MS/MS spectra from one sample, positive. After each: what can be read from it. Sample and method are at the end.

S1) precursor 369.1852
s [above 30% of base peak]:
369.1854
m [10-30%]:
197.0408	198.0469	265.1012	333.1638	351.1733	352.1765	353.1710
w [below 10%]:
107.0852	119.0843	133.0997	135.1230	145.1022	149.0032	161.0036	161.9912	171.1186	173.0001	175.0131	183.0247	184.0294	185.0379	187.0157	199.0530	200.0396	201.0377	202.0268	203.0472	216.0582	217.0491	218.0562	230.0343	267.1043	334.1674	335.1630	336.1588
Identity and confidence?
Neutral losses: H2O to 351.1733, 2 H2O to 333.1638. Fragments with one fitting formula: 107.0852 C8H11+. Elutes at 7.2 min.

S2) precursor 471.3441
s [above 30% of base peak]:
471.3473 [precursor]
m [10-30%]:
317.2113 [C20H29O3+]
w [below 10%]:
119.0855 [C9H11+]	121.1006 [C9H13+]	133.1041	135.1199	149.0965 [C10H13O+]	161.1279	171.1170 [C13H15+]	175.1081	175.1493	189.1622	213.1632 [C16H21+]	217.1603	219.1407	236.1681	271.2031 [C17H28NaO+]	303.1914 [C17H28NaO3+]	407.3287 [C27H44NaO+ (CH2O2 + H2O lost)]	469.2947
Annotation?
Ion formula probably C28H48NaO4+. Elutes at 7.6 min.

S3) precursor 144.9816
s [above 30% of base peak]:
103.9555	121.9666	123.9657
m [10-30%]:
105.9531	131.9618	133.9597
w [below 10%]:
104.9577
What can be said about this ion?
Reads as inorganic or metal-containing ion. Elutes at 7.9 min.

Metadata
Species: Homo sapiens
Instrument: maXis
Study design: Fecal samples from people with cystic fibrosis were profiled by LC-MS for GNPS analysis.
Material: feces
Clinical group: cystic fibrosis
Study: CF Fecal study
Keywords: cystic fibrosis, fecal
